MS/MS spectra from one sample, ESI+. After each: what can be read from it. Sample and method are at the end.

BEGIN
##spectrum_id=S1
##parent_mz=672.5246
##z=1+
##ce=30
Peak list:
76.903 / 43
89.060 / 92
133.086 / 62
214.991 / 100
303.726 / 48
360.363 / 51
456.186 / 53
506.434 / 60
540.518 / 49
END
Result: Best ion formula, uncertain: C34H74NO11+. tR 8.0 min.

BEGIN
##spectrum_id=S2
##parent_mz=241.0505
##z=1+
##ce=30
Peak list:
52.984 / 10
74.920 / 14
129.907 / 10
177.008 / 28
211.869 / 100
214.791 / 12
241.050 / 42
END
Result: Likely inorganic or metal-containing ion. Estimated probability 0.65. The spectrum may be mixed. tR 8.0 min.

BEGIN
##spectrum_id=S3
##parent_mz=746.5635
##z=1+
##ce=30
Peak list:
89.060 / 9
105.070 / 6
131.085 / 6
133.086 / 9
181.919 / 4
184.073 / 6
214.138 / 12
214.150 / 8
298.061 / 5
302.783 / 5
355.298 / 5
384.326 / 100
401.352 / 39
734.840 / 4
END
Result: Formula: undetermined. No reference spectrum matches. The spectrum may be mixed. tR 8.0 min.

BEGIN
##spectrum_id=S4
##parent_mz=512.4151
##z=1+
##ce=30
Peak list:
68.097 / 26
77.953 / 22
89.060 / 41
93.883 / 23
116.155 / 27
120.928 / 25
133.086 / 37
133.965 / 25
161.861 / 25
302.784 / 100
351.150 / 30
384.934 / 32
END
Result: Formula: undetermined. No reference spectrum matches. tR 8.0 min.

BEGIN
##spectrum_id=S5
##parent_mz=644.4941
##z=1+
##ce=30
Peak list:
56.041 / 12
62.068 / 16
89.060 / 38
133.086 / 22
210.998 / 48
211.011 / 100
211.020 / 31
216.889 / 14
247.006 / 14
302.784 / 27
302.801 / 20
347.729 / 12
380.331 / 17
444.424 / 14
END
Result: Formula: undetermined. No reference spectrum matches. tR 8.0 min.

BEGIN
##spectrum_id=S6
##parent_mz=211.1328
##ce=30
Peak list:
67.098 / 20
105.034 / 33 = C7H5O+ (loss of C5H14O2)
123.081 / 35 = C8H11O+ (loss of C4H8O2)
128.019 / 66
147.050 / 34
149.060 / 100 = C9H9O2+ (loss of C3H10O)
151.076 / 28 = C9H11O2+ (loss of C3H8O)
166.180 / 25
211.132 / 65 = C12H19O3+ precursor
END
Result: Ion C12H19O3+, likely [M+H]+ of C12H18O3; structure open. Estimated probability 0.72. tR 8.0 min.

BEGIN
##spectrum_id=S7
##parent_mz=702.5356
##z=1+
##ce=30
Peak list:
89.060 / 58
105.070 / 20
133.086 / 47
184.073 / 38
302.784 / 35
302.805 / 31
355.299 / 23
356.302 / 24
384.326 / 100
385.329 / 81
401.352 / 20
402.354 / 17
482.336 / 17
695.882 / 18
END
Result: Formula: undetermined. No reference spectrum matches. The spectrum may be mixed. tR 8.0 min.

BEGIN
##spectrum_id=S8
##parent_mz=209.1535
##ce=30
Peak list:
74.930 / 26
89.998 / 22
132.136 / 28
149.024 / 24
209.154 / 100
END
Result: Best ion formula, uncertain: C13H21O2+. This scan alone may not settle the call. Some main peaks are unassigned, so the spectrum may be mixed. The spectrum may be mixed. tR 8.0 min.

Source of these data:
Instrument: Thermo Q Exactive HF-X Orbitrap
Study design: Hep3B liver cells expressing wild type or I148M mutant PNPLA3 were grown with or without oleic acid to study effects on the cellular lipidome. The design crosses genotype with oleic acid supplementation, with three biological replicates and technical injections each.
Sample: run type: pooled QC; method: data-dependent MS2, positive mode; material: Hep3B Cells; chromatography: Reversed phase; Thermo Accucore C30 (150 x 2.1mm,2.6um)
Data set: Hep3B PNPLA3 wild type and PNPLA3(I148M) lipidomics
